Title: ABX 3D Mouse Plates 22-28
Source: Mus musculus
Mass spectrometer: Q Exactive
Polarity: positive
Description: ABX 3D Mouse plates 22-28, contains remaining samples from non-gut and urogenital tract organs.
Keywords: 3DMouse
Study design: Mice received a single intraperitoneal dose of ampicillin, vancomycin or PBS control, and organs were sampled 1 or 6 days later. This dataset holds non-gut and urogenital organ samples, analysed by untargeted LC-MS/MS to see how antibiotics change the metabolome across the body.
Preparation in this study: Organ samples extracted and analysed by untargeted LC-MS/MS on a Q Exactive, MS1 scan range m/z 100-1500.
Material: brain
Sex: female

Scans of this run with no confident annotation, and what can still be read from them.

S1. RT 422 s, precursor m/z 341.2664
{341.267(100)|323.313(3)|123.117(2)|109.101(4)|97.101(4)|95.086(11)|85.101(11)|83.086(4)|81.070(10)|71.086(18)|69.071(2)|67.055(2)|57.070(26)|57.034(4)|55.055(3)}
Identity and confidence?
Ion formula probably C18H38NaO4+. This ion alone may not settle the call. Confidence 0.65.
Assigned peaks: 341.267 C18H38NaO4+ (precursor); 123.117 C9H15+; 109.101 C8H13+; 97.101 C7H13+; 95.086 C7H11+; 85.101 C6H13+; 83.086 C6H11+; 81.070 C6H9+; 71.086 C5H11+; 69.071 C5H9+; 67.055 C5H7+; 57.070 C4H9+; 57.034 C3H5O+; 55.055 C4H7+

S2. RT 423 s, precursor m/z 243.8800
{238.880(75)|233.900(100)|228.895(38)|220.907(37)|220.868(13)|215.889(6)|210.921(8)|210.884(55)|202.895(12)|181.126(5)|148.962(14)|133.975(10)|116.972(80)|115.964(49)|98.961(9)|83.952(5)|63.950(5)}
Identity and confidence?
Reads as inorganic or metal-containing ion. Confidence 0.80.

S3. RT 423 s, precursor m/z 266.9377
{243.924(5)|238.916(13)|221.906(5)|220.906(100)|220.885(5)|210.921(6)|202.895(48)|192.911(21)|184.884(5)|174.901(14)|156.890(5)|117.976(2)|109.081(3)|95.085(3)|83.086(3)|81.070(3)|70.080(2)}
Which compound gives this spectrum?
Reads as inorganic or metal-containing ion. Confidence 0.80.

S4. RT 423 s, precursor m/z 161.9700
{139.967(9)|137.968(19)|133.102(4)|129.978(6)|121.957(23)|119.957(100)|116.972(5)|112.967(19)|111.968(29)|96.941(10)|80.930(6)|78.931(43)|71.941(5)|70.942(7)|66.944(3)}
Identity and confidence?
Reads as inorganic or metal-containing ion. Confidence 0.80.

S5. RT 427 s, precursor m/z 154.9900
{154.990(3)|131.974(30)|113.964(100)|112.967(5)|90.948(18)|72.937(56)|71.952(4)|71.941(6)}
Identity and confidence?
Reads as inorganic or metal-containing ion. Confidence 0.80.

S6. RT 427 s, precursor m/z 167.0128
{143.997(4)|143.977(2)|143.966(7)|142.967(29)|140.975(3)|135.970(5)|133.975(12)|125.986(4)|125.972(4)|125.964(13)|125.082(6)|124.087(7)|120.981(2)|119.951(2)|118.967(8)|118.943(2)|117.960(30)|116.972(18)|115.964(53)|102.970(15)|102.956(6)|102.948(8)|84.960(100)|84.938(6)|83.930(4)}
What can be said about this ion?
Reads as inorganic or metal-containing ion. Confidence 0.80.

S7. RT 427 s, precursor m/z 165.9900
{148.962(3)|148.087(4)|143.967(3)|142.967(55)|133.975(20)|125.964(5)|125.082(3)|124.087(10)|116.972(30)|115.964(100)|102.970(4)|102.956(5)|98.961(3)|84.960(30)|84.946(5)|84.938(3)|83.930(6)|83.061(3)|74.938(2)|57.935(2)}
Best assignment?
Reads as inorganic or metal-containing ion. Confidence 0.80.

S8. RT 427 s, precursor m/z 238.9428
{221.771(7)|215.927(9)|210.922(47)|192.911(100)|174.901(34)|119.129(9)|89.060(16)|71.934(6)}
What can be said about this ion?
Reads as inorganic or metal-containing ion. Confidence 0.80.

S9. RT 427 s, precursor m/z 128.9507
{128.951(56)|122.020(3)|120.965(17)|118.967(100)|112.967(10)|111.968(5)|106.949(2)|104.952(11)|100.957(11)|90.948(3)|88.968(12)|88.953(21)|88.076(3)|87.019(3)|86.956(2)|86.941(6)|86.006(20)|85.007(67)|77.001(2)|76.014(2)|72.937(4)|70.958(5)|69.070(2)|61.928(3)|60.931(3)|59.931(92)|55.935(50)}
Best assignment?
Reads as inorganic or metal-containing ion. Confidence 0.80.

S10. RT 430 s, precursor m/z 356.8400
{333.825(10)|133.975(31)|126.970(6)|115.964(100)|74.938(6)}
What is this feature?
Reads as inorganic or metal-containing ion. Confidence 0.80.

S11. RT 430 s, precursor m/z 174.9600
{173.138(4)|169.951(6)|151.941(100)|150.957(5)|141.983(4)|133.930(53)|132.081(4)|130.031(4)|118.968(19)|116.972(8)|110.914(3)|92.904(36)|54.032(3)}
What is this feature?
Reads as inorganic or metal-containing ion. Confidence 0.80.

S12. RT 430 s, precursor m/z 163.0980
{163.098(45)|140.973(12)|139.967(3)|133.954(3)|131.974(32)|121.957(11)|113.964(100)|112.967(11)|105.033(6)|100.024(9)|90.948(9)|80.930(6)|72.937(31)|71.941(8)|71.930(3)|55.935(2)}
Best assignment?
Ion formula probably C8H11N4+. This spectrum alone may not be enough to confirm it. Some main peaks are unassigned, so the spectrum may be mixed.

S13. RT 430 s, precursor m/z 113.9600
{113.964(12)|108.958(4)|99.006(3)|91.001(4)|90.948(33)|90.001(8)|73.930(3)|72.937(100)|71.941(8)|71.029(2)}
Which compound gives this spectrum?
Reads as inorganic or metal-containing ion. Confidence 0.80.

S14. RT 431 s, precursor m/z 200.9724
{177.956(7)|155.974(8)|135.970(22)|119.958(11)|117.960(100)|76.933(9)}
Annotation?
Reads as inorganic or metal-containing ion. Confidence 0.80.

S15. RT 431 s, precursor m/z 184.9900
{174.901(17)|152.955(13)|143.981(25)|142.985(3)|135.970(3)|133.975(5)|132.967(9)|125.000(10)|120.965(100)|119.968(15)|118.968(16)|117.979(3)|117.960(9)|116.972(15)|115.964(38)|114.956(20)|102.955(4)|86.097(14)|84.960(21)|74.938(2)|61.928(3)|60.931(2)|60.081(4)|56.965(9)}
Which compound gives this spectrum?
Reads as inorganic or metal-containing ion. Confidence 0.80.

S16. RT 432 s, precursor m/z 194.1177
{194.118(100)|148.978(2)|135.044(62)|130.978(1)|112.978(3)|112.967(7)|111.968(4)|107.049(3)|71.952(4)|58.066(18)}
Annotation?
[M]+ of C11H16NO2; best candidate, uncertain: (4-carboxyphenyl)methyl-trimethylazanium, C[N+](C)(C)Cc1ccc(C(=O)O)cc1. Confidence 0.52.
Assigned peaks: 194.118 C11H16NO2+ (precursor); 135.044 C8H7O2+ loss of C3H9N; 107.049 C7H7O+ loss of C4H9NO; 58.066 C3H8N+
Candidates for C11H16NO2 [M]+, with the chance of each: (4-carboxyphenyl)methyl-trimethylazanium, C[N+](C)(C)Cc1ccc(C(=O)O)cc1 (0.52); not listed (0.48)

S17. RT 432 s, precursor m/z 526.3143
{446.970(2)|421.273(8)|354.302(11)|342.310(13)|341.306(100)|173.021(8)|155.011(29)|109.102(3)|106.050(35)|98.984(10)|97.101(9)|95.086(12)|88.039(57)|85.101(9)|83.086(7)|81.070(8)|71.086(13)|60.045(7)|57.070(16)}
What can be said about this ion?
A weak lead: LPS 18:0, C24H48NO9P, [M+H]+. Confidence 0.69.
Assigned peaks: 421.273 C21H42O6P+; 354.302 C21H40NO3+; 341.306 C21H41O3+; 173.021 C3H10O6P+; 155.011 C3H8O5P+; 106.050 C3H8NO3+; 98.984 H4O4P+; 97.101 C7H13+; 95.086 C7H11+; 88.039 C3H6NO2+; 85.101 C6H13+; 83.086 C6H11+; 81.070 C6H9+; 71.086 C5H11+; 60.045 C2H6NO+; 57.070 C4H9+

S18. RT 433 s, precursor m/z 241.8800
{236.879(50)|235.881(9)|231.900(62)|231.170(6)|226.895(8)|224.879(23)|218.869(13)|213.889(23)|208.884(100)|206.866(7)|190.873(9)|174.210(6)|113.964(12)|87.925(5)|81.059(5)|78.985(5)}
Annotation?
Reads as inorganic or metal-containing ion. Confidence 0.80.

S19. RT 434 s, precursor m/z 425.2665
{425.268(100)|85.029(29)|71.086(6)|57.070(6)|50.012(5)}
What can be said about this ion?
A weak lead: MG 22:6, C25H38O4, [M+Na]+. This ion alone may not settle the call. Confidence 0.66.
Assigned peaks: 425.268 C25H38NaO4+ (precursor); 85.029 C4H5O2+; 71.086 C5H11+; 57.070 C4H9+
